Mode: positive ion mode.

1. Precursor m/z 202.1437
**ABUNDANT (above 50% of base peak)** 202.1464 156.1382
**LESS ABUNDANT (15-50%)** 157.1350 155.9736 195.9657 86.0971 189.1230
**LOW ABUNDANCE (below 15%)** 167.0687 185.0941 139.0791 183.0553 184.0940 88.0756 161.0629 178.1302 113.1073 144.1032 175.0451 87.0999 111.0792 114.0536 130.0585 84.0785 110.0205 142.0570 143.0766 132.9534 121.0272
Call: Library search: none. Formula: undetermined. Losses from the precursor: CH2O2 to 156.1382, C3H9NO2 to 111.0792. Low-mass fragments fit 156.1382 C9H18NO+, 88.0756 C4H10NO+, 86.0971 C5H12N+. Possible markers: 86.0971 (leucine or isoleucine immonium). RT 67 s.

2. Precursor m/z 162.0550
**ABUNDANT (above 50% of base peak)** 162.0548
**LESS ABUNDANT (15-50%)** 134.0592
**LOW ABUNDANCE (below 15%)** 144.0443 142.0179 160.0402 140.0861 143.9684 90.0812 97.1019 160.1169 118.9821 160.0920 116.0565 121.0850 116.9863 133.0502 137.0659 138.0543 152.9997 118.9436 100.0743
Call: Ion C9H8NO2+, likely [M+H]+ of C9H7NO2; structure open. RT 68 s.

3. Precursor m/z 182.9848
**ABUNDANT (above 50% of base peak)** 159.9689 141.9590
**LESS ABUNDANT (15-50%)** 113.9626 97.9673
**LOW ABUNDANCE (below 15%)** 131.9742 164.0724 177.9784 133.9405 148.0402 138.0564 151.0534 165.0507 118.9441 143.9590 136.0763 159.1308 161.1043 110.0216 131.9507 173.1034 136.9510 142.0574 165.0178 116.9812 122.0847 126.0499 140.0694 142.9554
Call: Reads as inorganic or metal-containing ion. (p = 0.80). RT 68 s.

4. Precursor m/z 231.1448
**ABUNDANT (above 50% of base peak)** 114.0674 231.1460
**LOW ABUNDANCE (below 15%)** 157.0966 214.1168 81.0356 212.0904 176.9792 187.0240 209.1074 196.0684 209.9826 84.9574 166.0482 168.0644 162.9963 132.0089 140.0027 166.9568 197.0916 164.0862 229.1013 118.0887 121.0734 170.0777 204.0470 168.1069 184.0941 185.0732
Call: Best ion formula, uncertain: C9H19N4O3+. (p = 0.81). RT 68 s.
Peaks: 231.1460 = C9H19N4O3+ (precursor) | 157.0966 = C7H13N2O2+ loss of C2H6N2O

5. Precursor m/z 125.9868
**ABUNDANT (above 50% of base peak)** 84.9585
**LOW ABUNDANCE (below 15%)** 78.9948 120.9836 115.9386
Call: Best ion formula, uncertain: C3H6Cl2N+. This scan alone may not settle the call. Much of the strong signal is not assigned to this ion. RT 68 s.

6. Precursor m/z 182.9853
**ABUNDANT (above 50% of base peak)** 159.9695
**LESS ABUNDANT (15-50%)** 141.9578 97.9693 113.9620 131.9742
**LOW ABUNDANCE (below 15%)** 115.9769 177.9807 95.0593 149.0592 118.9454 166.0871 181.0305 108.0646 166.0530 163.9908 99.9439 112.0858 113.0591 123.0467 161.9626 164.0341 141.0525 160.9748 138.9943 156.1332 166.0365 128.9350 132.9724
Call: Reads as inorganic or metal-containing ion. (p = 0.80). RT 69 s.

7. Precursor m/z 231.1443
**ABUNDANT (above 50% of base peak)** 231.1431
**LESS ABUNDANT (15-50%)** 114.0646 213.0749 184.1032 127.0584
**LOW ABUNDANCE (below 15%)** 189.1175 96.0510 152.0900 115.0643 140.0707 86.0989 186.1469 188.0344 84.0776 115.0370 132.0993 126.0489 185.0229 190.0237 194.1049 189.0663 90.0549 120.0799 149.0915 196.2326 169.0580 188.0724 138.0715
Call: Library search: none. Formula: undetermined. Low-mass fragments fit 149.0915 C5H13N2O3+, 140.0707 C7H10NO2+, 90.0549 C3H8NO2+. RT 69 s.

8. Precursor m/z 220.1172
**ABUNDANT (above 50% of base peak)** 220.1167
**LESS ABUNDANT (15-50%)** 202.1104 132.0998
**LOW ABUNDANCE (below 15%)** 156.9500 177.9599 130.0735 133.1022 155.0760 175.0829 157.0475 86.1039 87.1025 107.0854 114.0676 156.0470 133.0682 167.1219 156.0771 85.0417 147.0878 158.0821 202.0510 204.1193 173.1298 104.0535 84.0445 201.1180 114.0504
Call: The ion is C9H18NO5+. This scan alone may not settle the call. RT 70 s.

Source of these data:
Sample origin: Mus musculus
MS platform: maXis
Material: feces
Health: no IgA
Strain: FVB
Method: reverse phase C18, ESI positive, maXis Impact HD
Time: 4 months
Treatment: normal chow diet
Antibiotics: none
Extract: ethanol-water (9:1)
Data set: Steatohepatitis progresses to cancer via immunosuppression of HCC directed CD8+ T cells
